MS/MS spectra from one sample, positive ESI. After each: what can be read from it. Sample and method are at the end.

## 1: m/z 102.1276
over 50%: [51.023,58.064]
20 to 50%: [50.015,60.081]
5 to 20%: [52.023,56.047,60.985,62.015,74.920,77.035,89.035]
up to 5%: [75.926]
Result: Ion formula C6H16N+; adduct and structure open. A better scan would help confirm this. RT 1.8 min.

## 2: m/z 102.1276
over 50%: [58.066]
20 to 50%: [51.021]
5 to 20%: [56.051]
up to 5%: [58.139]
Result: Likely formula C6H15N ([M+H]+, ion C6H16N+). Class: Organonitrogen compounds. RT 4.6 min.
Chance of each structure for C6H15N [M+H]+: Triethylamine, CCN(CC)CC, p=0.38; 1,3-Dimethylbutylamine, CC(C)CC(C)N, p=0.11; Dipropylamine, CCCNCCC, p=0.09; N,N-dimethylbutylamine, CCCCN(C)C, p=0.07; something else, p=0.35

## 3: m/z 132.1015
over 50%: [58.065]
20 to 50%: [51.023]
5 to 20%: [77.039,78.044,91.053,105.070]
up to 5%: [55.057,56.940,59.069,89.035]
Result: Ion formula C6H14NO2+; adduct and structure open. A better scan would help confirm this. RT 4.0 min.
Chance of each structure: Alanine betaine, CC(C(=O)[O-])[N+](C)(C)C as [M+H]+, p=0.26; (2-methoxy-2-oxoethyl)-trimethylazanium, COC(=O)C[N+](C)(C)C as [M]+, p=0.05; Beta-alanine betaine, C[N+](C)(C)CCC(=O)[O-] as [M+H]+, p=0.04; (3-hydroxy-2-oxopropyl)-trimethylazanium, C[N+](C)(C)CC(=O)CO as [M]+, p=0.03; something else, p=0.62

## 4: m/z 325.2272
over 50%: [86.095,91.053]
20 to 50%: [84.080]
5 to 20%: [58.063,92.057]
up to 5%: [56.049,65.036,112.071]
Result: Ion formula C21H29N2O+; adduct and structure open. A better scan would help confirm this. RT 2.0 min.

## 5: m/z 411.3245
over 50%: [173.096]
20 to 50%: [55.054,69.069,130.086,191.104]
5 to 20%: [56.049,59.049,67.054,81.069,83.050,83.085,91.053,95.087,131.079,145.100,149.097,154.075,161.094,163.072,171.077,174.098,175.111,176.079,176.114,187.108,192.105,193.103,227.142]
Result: Fragment formulas: 175.111 C12H15O+, 173.096 C12H13O+, 83.085 C6H11+, 69.069 C5H9+, 67.054 C5H7+, 55.054 C4H7+. Likely formula C28H42O2 ([M+H]+, ion C28H43O2+). Class: Steroids and steroid derivatives. RT 4.3 min.
Chance of each structure: CC(C)C(C)C=CC(C)C1CCC2C3=C(CCC21C)C1(C)CCC(O)CC1=CC3=O as [M+H]+, p=0.38; Ergosterol peroxide, CC(C)C(C)C=CC(C)C1CCC2C1(C)CCC1C23C=CC2(CC(O)CCC12C)OO3 as [M+H-H2O]+, p=0.05; something else, p=0.57

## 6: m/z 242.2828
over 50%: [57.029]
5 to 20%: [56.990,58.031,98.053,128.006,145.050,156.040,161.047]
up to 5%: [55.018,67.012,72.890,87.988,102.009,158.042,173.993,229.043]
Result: Ion formula probably C16H36N+. Some main peaks are unassigned, so the spectrum may be mixed. RT 3.3 min.

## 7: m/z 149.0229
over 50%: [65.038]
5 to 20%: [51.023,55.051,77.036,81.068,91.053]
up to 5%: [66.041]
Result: Ion formula C8H5O3+; adduct and structure open. A better scan would help confirm this. RT 4.5 min.

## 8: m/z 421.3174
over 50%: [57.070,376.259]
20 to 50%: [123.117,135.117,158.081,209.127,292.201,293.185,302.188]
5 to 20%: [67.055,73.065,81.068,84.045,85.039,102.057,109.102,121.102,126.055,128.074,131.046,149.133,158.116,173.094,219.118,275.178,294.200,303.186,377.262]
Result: Mass differences fit C2H7N to 376.259. Small ions: 135.117 C10H15+, 109.102 C8H13+, 57.070 C4H9+. RT 2.7 min.

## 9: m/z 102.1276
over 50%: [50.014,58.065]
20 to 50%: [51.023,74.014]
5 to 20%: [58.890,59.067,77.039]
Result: Likely Triethylamine, CCN(CC)CC (C6H15N, [M+H]+). RT 4.7 min.

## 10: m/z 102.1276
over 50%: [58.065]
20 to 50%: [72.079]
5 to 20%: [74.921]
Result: Fragments: 72.079 C4H10N+, 58.065 C3H8N+. Likely formula C6H15N ([M+H]+, ion C6H16N+). Class: Organonitrogen compounds. RT 4.7 min.
Chance of each structure for C6H15N [M+H]+: Triethylamine, CCN(CC)CC, p=0.38; 1,3-Dimethylbutylamine, CC(C)CC(C)N, p=0.10; methanidyl(pentan-2-yl)azanium, [CH2-][NH2+]C(C)CCC, p=0.10; hexylamine, CCCCCCN, p=0.09; something else, p=0.33

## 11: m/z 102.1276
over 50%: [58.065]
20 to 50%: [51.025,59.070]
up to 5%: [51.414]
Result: Likely formula C6H15N ([M+H]+, ion C6H16N+). Class: Organonitrogen compounds. RT 4.7 min.
Chance of each structure for C6H15N [M+H]+: Triethylamine, CCN(CC)CC, p=0.35; Dipropylamine, CCCNCCC, p=0.11; N,N-dimethylbutylamine, CCCCN(C)C, p=0.11; something else, p=0.43

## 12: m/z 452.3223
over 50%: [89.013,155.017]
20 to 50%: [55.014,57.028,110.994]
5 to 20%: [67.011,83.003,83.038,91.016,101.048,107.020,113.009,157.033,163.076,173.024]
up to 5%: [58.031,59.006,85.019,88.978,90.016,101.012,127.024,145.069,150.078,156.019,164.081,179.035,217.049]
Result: Ion formula probably C22H46NO8+. A better scan would help confirm this. Some main peaks are unassigned, so the spectrum may be mixed. RT 3.3 min.

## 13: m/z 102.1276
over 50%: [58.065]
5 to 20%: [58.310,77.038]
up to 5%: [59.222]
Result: Likely formula C6H15N ([M+H]+, ion C6H16N+). Class: Organonitrogen compounds. A better scan would help confirm this. RT 5.1 min.
Chance of each structure for C6H15N [M+H]+: Triethylamine, CCN(CC)CC, p=0.31; 1,3-Dimethylbutylamine, CC(C)CC(C)N, p=0.07; 4-methylpentan-1-amine, CC(C)CCCN, p=0.06; something else, p=0.56

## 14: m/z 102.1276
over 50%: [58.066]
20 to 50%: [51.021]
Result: Likely Triethylamine, CCN(CC)CC (C6H15N, [M+H]+). Class: Organonitrogen compounds. RT 4.8 min.
Chance of each structure for C6H15N [M+H]+: Triethylamine, CCN(CC)CC, p=0.76; something else, p=0.24

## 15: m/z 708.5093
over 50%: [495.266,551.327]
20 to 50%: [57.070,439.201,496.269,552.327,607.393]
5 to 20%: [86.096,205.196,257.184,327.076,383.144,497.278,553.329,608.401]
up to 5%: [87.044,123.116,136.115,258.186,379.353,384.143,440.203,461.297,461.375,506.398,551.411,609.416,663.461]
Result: Small ions: 86.096 C5H12N+, 57.070 C4H9+. RT 5.3 min.

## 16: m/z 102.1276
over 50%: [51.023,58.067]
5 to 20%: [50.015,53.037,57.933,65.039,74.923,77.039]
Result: Ion formula C6H16N+; adduct and structure open. A better scan would help confirm this. Some main peaks are unassigned, so the spectrum may be mixed. RT 3.8 min.

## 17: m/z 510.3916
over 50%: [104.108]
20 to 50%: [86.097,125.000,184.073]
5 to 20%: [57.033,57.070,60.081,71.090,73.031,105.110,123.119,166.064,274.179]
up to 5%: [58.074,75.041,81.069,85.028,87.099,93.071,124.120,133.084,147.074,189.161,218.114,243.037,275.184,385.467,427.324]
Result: Fragment formulas: 184.073 C5H15NO4P+, 104.108 C5H14NO+, 86.097 C5H12N+. Likely formula C26H56NO6P ([M+H]+, ion C26H57NO6P+). Class: Glycerophospholipids. RT 3.9 min.

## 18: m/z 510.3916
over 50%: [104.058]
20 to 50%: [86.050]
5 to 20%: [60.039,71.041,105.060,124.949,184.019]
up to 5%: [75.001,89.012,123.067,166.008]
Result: Ion formula C26H57NO6P+; adduct and structure open. A better scan would help confirm this. Some main peaks are unassigned, so the spectrum may be mixed. RT 3.4 min.

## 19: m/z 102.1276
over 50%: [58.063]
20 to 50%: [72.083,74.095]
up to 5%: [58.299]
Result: Ion formula C6H16N+; adduct and structure open. A better scan would help confirm this. Some main peaks are unassigned, so the spectrum may be mixed. RT 5.2 min.

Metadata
Organism listed for the study: Marine sponges, algae and tunicates
Study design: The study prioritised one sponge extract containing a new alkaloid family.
This injection: material: marine sponge n-BuOH extract; method: UPLC-QTOF MS/MS, Agilent 6545; extract: n-BuOH partition of EtOH extract
Dataset: Marine Specimens Lab
